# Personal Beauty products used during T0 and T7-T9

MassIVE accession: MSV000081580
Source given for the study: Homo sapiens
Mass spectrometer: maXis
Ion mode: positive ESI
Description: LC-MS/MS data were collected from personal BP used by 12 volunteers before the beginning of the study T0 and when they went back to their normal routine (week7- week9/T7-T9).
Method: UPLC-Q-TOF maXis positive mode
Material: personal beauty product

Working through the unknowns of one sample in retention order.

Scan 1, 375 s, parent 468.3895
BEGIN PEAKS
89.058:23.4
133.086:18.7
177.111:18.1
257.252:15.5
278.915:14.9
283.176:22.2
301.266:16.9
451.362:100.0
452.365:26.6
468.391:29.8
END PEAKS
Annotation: Best ion formula, uncertain: C24H54NO7+. This ion alone may not settle the call. (p = 0.66).
Annotated peaks: 283.176: C12H27O7+ | 451.362: C24H51O7+ loss of NH3 | 468.391: C24H54NO7+ (precursor)

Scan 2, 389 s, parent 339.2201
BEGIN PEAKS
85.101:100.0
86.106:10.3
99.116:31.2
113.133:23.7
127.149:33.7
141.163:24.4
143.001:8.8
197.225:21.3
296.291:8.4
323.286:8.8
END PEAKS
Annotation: Low-mass fragments fit 141.163 C10H21+, 127.149 C9H19+, 113.133 C8H17+, 99.116 C7H15+, 85.101 C6H13+. No confident formula. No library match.

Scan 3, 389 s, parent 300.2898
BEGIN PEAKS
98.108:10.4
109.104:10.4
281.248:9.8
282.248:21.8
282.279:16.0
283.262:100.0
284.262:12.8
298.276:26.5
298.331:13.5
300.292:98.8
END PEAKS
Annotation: Likely formula C18H37NO2 ([M+H]+, ion C18H38NO2+). (p = 0.84).
Possible structures for C18H37NO2 [M+H]+ (probability): Palmitoylethanolamide, CCCCCCCCCCCCCCCC(=O)NCCO 0.08 | something else 0.92
Annotated peaks: 282.279: C18H36NO+ loss of H2O | 283.262: C18H35O2+ loss of NH3 | 300.292: C18H38NO2+ (precursor)

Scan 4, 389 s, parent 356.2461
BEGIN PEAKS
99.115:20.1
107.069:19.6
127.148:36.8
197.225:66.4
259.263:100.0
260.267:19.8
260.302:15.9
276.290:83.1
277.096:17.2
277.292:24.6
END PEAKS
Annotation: Precursor loses SO3 to 276.290. Low-mass fragments fit 127.148 C9H19+, 107.069 C4H11O3+. No confident formula. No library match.

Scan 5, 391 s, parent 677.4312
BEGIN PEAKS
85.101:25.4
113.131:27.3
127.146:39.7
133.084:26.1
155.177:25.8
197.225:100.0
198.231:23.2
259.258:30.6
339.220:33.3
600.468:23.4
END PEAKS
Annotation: Low-mass fragments fit 113.131 C8H17+, 85.101 C6H13+. No confident formula. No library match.

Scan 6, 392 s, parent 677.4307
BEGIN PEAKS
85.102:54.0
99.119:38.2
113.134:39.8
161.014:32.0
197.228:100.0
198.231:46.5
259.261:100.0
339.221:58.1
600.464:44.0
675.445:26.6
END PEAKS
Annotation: The ion at 339.221 would be the monomer if this is a proton-bound dimer. Low-mass fragments fit 85.102 C6H13+. No confident formula. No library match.

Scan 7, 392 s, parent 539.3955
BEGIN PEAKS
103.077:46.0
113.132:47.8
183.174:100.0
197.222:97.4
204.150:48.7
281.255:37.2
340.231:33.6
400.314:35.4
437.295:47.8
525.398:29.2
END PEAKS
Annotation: Low-mass fragments fit 113.132 C8H17+, 103.077 C5H11O2+. No confident formula. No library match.

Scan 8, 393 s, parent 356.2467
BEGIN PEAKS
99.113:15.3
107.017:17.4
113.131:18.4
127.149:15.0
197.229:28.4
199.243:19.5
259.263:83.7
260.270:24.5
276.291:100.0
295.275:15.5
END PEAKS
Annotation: Precursor loses SO3 to 276.291. Low-mass fragments fit 127.149 C9H19+. No confident formula. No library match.

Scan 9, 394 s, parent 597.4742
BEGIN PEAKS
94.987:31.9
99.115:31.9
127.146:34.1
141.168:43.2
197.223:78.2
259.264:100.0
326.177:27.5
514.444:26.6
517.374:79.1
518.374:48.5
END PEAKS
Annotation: Best ion formula, uncertain: C35H65O7+. This scan alone may not settle the call. Much of the strong signal is not assigned to this ion.

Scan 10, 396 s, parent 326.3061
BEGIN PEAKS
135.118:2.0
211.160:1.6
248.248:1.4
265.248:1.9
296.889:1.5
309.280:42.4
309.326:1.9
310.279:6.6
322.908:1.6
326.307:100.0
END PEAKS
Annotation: The ion is C20H40NO2+. This scan alone may not settle the call. (p = 0.96).
Annotated peaks: 135.118: C10H15+ | 309.280: C20H37O2+ loss of NH3 | 326.307: C20H40NO2+ (precursor)

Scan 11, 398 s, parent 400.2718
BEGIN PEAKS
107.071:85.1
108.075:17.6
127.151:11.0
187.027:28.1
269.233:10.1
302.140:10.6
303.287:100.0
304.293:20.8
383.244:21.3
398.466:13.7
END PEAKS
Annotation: Likely formula C18H38O6S ([M+NH4]+, ion C18H42NO6S+). Class: Organic sulfuric acids and derivatives. This scan alone may not settle the call. (p = 0.78).
Possible structures for C18H38O6S [M+NH4]+ (probability): 2-(2-tetradecoxyethoxy)ethyl hydrogen sulfate, CCCCCCCCCCCCCCOCCOCCOS(=O)(=O)O 0.37 | something else 0.63
Annotated peaks: 107.071: C4H11O3+ | 187.027: C4H11O6S+ | 303.287: C18H39O3+ loss of H3NO3S | 383.244: C18H39O6S+ loss of NH3

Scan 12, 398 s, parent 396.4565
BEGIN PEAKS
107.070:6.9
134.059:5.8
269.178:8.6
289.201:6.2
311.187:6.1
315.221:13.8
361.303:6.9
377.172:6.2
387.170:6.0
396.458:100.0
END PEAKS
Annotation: Low-mass fragments fit 107.070 C4H11O3+. No confident formula. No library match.

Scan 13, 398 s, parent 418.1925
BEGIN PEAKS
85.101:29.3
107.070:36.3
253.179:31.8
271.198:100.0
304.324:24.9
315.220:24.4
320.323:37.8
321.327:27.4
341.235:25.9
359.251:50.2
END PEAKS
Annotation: Low-mass fragments fit 107.070 C4H11O3+, 85.101 C6H13+. No confident formula. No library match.

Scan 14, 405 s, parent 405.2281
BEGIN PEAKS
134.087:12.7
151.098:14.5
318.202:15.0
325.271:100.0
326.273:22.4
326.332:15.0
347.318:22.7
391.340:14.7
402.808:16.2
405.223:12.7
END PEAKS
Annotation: The ion is C18H38NaO6S+. This ion alone may not settle the call.

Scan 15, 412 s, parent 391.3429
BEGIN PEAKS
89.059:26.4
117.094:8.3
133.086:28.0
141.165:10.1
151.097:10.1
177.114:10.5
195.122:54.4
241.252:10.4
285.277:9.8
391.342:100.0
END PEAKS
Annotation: [M+H]+ of C22H46O5; a weak lead is 2-[2-[2-(2-tetradecoxyethoxy)ethoxy]ethoxy]ethanol, CCCCCCCCCCCCCCOCCOCCOCCOCCO or something close to it. Class: Organooxygen compounds. (p = 0.51).
Possible structures for C22H46O5 [M+H]+ (probability): 2-[2-[2-(2-tetradecoxyethoxy)ethoxy]ethoxy]ethanol, CCCCCCCCCCCCCCOCCOCCOCCOCCO 0.48 | something else 0.52
Annotated peaks: 141.165: C10H21+ | 151.097: C6H15O4+ | 195.122: C8H19O5+ | 241.252: C16H33O+ | 285.277: C18H37O2+ | 391.342: C22H47O5+ (precursor)
